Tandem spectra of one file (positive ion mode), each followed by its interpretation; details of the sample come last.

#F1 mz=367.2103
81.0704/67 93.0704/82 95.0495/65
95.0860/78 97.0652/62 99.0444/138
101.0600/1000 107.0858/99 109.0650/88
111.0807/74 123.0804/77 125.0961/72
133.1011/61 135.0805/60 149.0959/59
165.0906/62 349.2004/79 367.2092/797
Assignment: Candidate ion formulas, none certain: C20H31O6+ (96% of fragment height). If C20H31O6+: fragment formulas: 349.2004 C20H29O5+, 165.0906 C10H13O2+, 111.0807 C7H11O+, 109.0650 C7H9O+, 107.0858 C8H11+, 101.0600 C5H9O2+, 99.0444 C5H7O2+, 97.0652 C6H9O+, 95.0860 C7H11+, 95.0495 C6H7O+, 93.0704 C7H9+, 81.0704 C6H9+. Retention time: 219 s.

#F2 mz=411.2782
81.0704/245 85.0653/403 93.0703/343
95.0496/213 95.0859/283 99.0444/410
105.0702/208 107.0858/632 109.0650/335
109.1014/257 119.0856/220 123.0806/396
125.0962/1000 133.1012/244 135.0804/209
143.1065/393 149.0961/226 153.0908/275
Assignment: Small ions: 143.1065 C8H15O2+, 119.0856 C9H11+, 109.1014 C8H13+, 109.0650 C7H9O+, 107.0858 C8H11+, 105.0702 C8H9+, 99.0444 C5H7O2+, 95.0859 C7H11+, 95.0496 C6H7O+, 93.0703 C7H9+, 85.0653 C5H9O+, 81.0704 C6H9+. Retention time: 220 s.

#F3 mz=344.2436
93.0703/144(C7H9+) 95.0859/136(C7H11+) 99.0444/448(C5H7O2+)
107.0858/137(C8H11+) 109.0651/173(C7H9O+) 127.1118/260(C8H15O+)
137.0596/204(C8H9O2+) 155.1065/226(C9H15O2+) 163.1116/220(C11H15O+)
191.0704/141 205.1221/646 223.1326/1000
224.1396/187 291.1950/522(C18H27O3+) 292.1983/146
309.2054/698(C18H29O4+) 310.2086/164 313.1064/202
Assignment: Ion C18H34NO5+, likely [M+NH4]+ of C18H30O5; structure open. (p = 0.91). Retention time: 220 s.

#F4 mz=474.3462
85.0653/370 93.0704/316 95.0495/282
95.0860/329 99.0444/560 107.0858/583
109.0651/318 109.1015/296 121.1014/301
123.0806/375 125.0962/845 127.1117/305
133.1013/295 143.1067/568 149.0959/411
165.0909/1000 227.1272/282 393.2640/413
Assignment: Small ions: 143.1067 C8H15O2+, 127.1117 C8H15O+, 109.1015 C8H13+, 109.0651 C7H9O+, 107.0858 C8H11+, 99.0444 C5H7O2+, 95.0860 C7H11+, 95.0495 C6H7O+, 93.0704 C7H9+, 85.0653 C5H9O+. Retention time: 221 s.

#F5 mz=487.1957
107.0494/224(C7H7O+) 125.0961/42 133.0648/229(C9H9O+)
137.0598/38 147.0441/38 147.0804/79(C10H11O+)
153.0545/122(C8H9O3+) 177.0545/186(C10H9O3+) 178.0622/140(C10H10O3+•)
179.0700/70(C10H11O3+) 185.0959/70(C13H13O+) 191.0701/105(C11H11O3+)
219.1011/36 245.0806/34 271.0959/38
325.1071/50(C19H17O5+) 325.1430/1000(C20H21O4+) 326.1464/263
Assignment: Best ion formula, uncertain: C26H31O9+. A better scan would help confirm this. (p = 0.73). Retention time: 223 s.

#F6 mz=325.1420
93.0703/190(C7H9+) 99.0455/302 105.0702/188(C8H9+)
107.0494/912(C7H7O+) 123.0806/186 133.0648/778(C9H9O+)
135.0804/405 137.0596/367(C8H9O2+) 147.0803/318(C10H11O+)
153.0544/377(C8H9O3+) 177.0544/633(C10H9O3+) 178.0622/597(C10H10O3+•)
179.0696/225(C10H11O3+) 191.0701/346(C11H11O3+) 205.1253/234
223.1325/238 291.2002/254 325.1420/1000(C20H21O4+ (precursor))
Assignment: Best ion formula, uncertain: C20H21O4+. A better scan would help confirm this. (p = 0.72). Retention time: 223 s.

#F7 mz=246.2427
88.0762/67 93.0712/7 95.0869/8
99.0455/7 102.0918/22 105.0340/10
105.0713/7 106.0866/53 109.1026/6
119.0873/6 124.0871/143 145.1029/7
147.0822/7 161.0986/7 187.1139/6
228.2321/53(C14H30NO+) 229.2354/12 246.2426/1000(C14H32NO2+ (precursor))
Assignment: Composition C14H32NO2+; not identified further. (p = 0.97). Retention time: 223 s.

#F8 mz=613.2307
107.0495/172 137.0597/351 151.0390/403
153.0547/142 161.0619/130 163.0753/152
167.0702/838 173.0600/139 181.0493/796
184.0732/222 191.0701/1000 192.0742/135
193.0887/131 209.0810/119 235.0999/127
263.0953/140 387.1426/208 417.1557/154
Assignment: Candidate ion formulas, none certain: C29H41O12S+ (93% of fragment height). Small ions: 153.0547 C8H9O3+, 107.0495 C7H7O+. Retention time: 224 s.

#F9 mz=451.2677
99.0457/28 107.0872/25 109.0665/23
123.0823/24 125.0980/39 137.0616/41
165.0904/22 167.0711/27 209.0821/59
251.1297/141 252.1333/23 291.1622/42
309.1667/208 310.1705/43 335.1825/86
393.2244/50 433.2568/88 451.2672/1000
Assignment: Losses from the precursor: H2O to 433.2568. Retention time: 225 s.

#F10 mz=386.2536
93.0703/209(C7H9+) 99.0444/490(C5H7O2+) 107.0859/252(C8H11+)
123.0806/209 125.0962/472 137.0596/562(C8H9O2+)
167.0702/457(C9H11O3+) 167.1065/210(C10H15O2+) 183.1017/273(C10H15O3+)
189.1301/201 209.1201/195(C15H15N+•) 293.1747/204(C17H25O4+)
305.0804/196 315.1959/212(C20H27O3+) 333.2055/449(C20H29O4+)
337.1061/303 351.2161/1000(C20H31O5+) 352.2194/321
Assignment: Ion C20H36NO6+, likely [M+NH4]+ of C20H32O6; structure open. A better scan would help confirm this. (p = 0.90). Retention time: 225 s.

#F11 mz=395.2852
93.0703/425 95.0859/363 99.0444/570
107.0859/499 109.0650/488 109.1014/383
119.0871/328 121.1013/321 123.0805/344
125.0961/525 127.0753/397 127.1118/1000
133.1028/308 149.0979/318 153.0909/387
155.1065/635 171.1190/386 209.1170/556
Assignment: Small ions: 155.1065 C9H15O2+, 127.1118 C8H15O+, 127.0753 C7H11O2+, 109.1014 C8H13+, 109.0650 C7H9O+, 107.0859 C8H11+, 99.0444 C5H7O2+, 95.0859 C7H11+, 93.0703 C7H9+. Retention time: 225 s.

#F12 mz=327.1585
93.0703/96(C7H9+) 95.0495/92(C6H7O+) 95.0869/88
105.0703/103(C8H9+) 107.0494/185(C7H7O+) 107.0858/119(C8H11+)
111.0808/82(C7H11O+) 125.0961/113 133.0648/142(C9H9O+)
135.0804/1000 136.0838/123 137.0597/230(C8H9O2+)
153.0909/83 167.1066/85(C10H15O2+) 173.0959/102(C12H13O+)
175.0751/112(C11H11O2+) 267.1589/118 291.1946/89
Assignment: Ion C20H23O4+, likely [M+H]+ of C20H22O4; structure open. (p = 0.84). Retention time: 227 s.

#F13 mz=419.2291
83.0860/609(C6H11+) 97.1015/391(C7H13+) 107.0858/164(C8H11+)
111.0806/374(C7H11O+) 125.0961/636 157.0858/224(C8H13O3+)
171.1015/130(C9H15O3+) 175.0964/631(C8H15O4+) 189.1120/646(C9H17O4+)
213.1118/896(C11H17O4+) 214.1152/127 227.1275/1000(C12H19O4+)
228.1306/148 231.1222/499(C11H19O5+) 245.1379/519(C12H21O5+)
383.2055/241(C20H31O7+) 401.2164/681(C20H33O8+) 402.2198/197
Assignment: Best ion formula, uncertain: C20H35O9+. Retention time: 228 s.

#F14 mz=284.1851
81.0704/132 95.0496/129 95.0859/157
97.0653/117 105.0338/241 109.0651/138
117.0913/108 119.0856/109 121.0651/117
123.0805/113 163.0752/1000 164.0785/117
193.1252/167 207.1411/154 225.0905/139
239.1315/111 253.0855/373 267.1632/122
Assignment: Ion C15H26NO4+, likely [M+NH4]+ of C15H22O4; structure open. Some main peaks are unassigned, so the spectrum may be mixed. Retention time: 228 s.

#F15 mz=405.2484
79.0548/123(C6H7+) 81.0704/125(C6H9+) 83.0860/211(C6H11+)
97.1016/732(C7H13+) 107.0858/252(C8H11+) 125.0962/1000
143.1066/134(C8H15O2+) 153.0908/111 171.1014/215(C9H15O3+)
189.1120/912(C9H17O4+) 217.1432/731(C11H21O4+) 218.1466/114
227.1275/396(C12H19O4+) 245.1380/718(C12H21O5+) 246.1414/119
369.2268/198(C20H33O6+) 387.2373/514(C20H35O7+) 388.2408/150
Assignment: Best ion formula, uncertain: C20H37O8+. Retention time: 229 s.

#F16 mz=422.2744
79.0548/122(C6H7+) 83.0860/193(C6H11+) 97.1016/598(C7H13+)
107.0858/253(C8H11+) 125.0962/906 143.1066/154(C8H15O2+)
153.0909/102 171.1015/135(C9H15O3+) 189.1120/919(C9H17O4+)
190.1152/107 217.1432/1000(C11H21O4+) 218.1465/157
227.1275/405(C12H19O4+) 245.1380/865(C12H21O5+) 246.1413/143
369.2270/238(C20H33O6+) 387.2375/805(C20H35O7+) 388.2407/240
Assignment: Best ion formula, uncertain: C20H40NO8+. Retention time: 229 s.

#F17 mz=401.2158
81.0704/100(C6H9+) 83.0860/1000(C6H11+) 93.0703/118(C7H9+)
97.1015/638(C7H13+) 107.0858/205(C8H11+) 111.0807/506(C7H11O+)
125.0961/796 135.0804/111 139.0752/114(C8H11O2+)
157.0858/239(C8H13O3+) 167.0701/109(C9H11O3+) 171.1016/125(C9H15O3+)
175.0964/626(C8H15O4+) 189.1119/544(C9H17O4+) 213.1118/321(C11H17O4+)
227.1274/417(C12H19O4+) 383.2058/120(C20H31O7+) 401.2166/676(C20H33O8+ (precursor))
Assignment: Best ion formula, uncertain: C20H33O8+. (p = 0.70). Retention time: 230 s.

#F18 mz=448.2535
81.0704/141(C6H9+) 95.0860/146(C7H11+) 97.1016/160(C7H13+)
99.0444/119(C5H7O2+) 105.0713/84 107.0858/114(C8H11+)
123.0805/385 125.0962/318 141.0910/120(C8H13O2+)
151.0774/84 187.0965/110(C9H15O4+) 189.1119/255(C9H17O4+)
227.1275/1000(C12H19O4+) 228.1311/159 243.1221/146(C12H19O5+)
245.1377/206(C12H21O5+) 413.2167/499(C21H33O8+) 414.2197/151
Assignment: Best ion formula, uncertain: C21H38NO9+. Retention time: 230 s.

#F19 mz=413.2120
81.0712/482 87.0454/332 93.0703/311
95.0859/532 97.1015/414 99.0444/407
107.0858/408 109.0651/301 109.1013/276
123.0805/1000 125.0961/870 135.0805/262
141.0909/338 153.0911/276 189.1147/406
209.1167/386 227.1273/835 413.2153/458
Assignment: Candidate ion formulas, none certain: C16H33N2O10+ (78% of fragment height). Small ions: 141.0909 C8H13O2+, 109.1013 C8H13+, 109.0651 C7H9O+, 107.0858 C8H11+, 99.0444 C5H7O2+, 97.1015 C7H13+, 95.0859 C7H11+, 93.0703 C7H9+. Retention time: 231 s.

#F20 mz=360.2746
85.0653/182(C5H9O+) 93.0703/314(C7H9+) 95.0859/281(C7H11+)
99.0444/752(C5H7O2+) 107.0859/312(C8H11+) 109.0651/265(C7H9O+)
109.1015/214(C8H13+) 123.0806/343 125.0977/405
133.1012/244 135.0804/460 151.1116/331(C10H15O+)
167.0701/430(C9H11O3+) 169.1220/301(C10H17O2+) 175.1115/250(C12H15O+)
233.1533/397 251.1638/1000 252.1669/206
Assignment: Best ion formula, uncertain: C19H38NO5+. The call may need more than this one scan. (p = 0.52). Retention time: 232 s.

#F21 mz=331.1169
81.0704/81(C6H9+) 93.0703/77(C7H9+) 109.0650/109(C7H9O+)
123.0806/102 125.0962/101 127.0754/78(C7H11O2+)
133.1011/77 137.0596/497(C8H9O2+) 149.0597/202(C9H9O2+)
151.1117/81(C10H15O+) 167.0702/488(C9H11O3+) 183.0829/91
211.0751/127(C14H11O2+) 233.1532/131 251.1639/321
271.0961/87(C16H15O4+) 288.1035/164 331.1171/1000(C18H19O6+ (precursor))
Assignment: Ion C18H19O6+, likely [M+H]+ of C18H18O6; structure open. (p = 0.78). Retention time: 232 s.

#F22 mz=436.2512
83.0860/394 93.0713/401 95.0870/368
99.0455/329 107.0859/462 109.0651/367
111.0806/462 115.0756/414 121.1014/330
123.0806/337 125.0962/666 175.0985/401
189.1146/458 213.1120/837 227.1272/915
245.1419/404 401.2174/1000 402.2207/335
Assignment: Small ions: 115.0756 C6H11O2+, 111.0806 C7H11O+, 109.0651 C7H9O+, 107.0859 C8H11+, 83.0860 C6H11+. Retention time: 232 s.

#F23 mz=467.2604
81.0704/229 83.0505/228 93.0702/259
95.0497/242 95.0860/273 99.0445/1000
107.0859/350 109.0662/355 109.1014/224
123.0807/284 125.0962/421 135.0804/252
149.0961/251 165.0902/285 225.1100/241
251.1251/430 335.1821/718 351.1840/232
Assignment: Small ions: 109.1014 C8H13+, 107.0859 C8H11+, 99.0445 C5H7O2+, 95.0860 C7H11+, 93.0702 C7H9+, 81.0704 C6H9+. Retention time: 232 s.

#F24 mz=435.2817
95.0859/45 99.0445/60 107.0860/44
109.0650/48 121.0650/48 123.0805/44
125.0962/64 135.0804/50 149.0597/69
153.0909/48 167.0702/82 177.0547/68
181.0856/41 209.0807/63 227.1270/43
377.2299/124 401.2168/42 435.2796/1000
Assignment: Small ions: 121.0650 C8H9O+, 109.0650 C7H9O+, 107.0860 C8H11+, 99.0445 C5H7O2+, 95.0859 C7H11+. Retention time: 233 s.

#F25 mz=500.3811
93.0704/91(C7H9+) 95.0506/105 97.0652/82(C6H9O+)
99.0444/322(C5H7O2+) 107.0858/131(C8H11+) 109.0663/128
109.1014/92(C8H13+) 115.0755/116(C6H11O2+) 117.0912/1000(C6H13O2+)
123.0807/105 125.0961/118 135.0806/104
137.0598/94(C8H9O2+) 149.0959/90 153.0932/89
165.0908/91(C10H13O2+) 175.1328/465(C9H19O3+) 233.1781/135(C15H23NO+•)
Assignment: Tentatively PPG (8), CC(O)COC(C)COC(C)COC(C)COC(C)COC(C)COC(C)COC(C)CO or a related isomer (C24H50O9, [M+NH4]+). (p = 0.57). Retention time: 234 s.
Candidates for C24H50O9 [M+NH4]+, with the chance of each: 22% PPG (8), CC(O)COC(C)COC(C)COC(C)COC(C)COC(C)COC(C)COC(C)CO; 4% CC(O)COC(C)COC(C)COC(C)COCC(C)OCC(C)OCC(C)OCC(C)O; 3% OCCCOCCCOCCCOCCCOCCCOCCCOCCCOCCCO; 71% not listed

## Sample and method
Listed for the study as a whole: Homo sapiens, environmental samples
MS platform: Orbitrap (Q-Exactive)
Preparation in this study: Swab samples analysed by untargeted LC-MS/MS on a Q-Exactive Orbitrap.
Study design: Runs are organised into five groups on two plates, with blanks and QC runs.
This injection: material: swab
